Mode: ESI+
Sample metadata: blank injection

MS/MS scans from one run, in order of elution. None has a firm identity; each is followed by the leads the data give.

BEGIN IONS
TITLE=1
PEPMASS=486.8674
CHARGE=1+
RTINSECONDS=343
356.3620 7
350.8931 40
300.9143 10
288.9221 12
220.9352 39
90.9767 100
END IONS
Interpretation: Likely inorganic or metal-containing ion.

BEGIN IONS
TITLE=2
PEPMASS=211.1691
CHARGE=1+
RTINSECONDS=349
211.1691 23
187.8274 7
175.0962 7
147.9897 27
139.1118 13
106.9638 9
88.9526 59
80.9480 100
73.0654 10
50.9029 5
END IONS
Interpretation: Tentative composition C13H23O2+. Much of the strong signal is not assigned to this ion.

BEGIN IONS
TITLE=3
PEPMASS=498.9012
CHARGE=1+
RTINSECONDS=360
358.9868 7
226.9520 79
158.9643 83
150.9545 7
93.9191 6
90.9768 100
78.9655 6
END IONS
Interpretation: Probably not a sample metabolite as such: salt cluster ion, C7H3O10F6Na6+.

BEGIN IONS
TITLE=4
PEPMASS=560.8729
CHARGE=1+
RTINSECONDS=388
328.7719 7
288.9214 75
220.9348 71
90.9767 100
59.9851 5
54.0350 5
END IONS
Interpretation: Likely inorganic or metal-containing ion.

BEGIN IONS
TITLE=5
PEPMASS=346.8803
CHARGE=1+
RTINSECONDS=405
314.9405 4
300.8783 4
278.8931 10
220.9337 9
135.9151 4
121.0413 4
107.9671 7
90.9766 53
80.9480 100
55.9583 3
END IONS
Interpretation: Likely inorganic or metal-containing ion.

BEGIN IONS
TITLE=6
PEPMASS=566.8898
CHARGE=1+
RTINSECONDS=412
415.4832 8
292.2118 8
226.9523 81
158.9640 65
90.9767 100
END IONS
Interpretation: Likely inorganic or metal-containing ion.

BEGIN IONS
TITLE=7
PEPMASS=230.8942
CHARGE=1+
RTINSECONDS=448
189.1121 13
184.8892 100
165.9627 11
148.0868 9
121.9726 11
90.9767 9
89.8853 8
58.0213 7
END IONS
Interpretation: Likely inorganic or metal-containing ion.

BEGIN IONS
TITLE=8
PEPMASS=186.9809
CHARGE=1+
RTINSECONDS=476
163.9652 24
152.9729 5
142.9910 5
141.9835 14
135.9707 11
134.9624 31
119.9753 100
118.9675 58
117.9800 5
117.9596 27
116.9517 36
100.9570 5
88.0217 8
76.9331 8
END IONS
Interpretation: Likely inorganic or metal-containing ion.

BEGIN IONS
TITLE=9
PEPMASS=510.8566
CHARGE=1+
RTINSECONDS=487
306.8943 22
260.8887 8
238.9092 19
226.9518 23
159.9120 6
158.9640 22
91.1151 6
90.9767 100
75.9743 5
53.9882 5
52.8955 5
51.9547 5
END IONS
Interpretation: Likely inorganic or metal-containing ion.

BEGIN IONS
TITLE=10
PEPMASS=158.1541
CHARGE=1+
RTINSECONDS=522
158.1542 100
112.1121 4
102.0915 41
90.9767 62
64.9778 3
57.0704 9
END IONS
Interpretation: Likely formula C9H19NO ([M+H]+, ion C9H20NO+).

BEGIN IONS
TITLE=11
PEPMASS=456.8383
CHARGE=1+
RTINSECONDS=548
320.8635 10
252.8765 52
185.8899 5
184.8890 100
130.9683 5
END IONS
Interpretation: Likely inorganic or metal-containing ion.
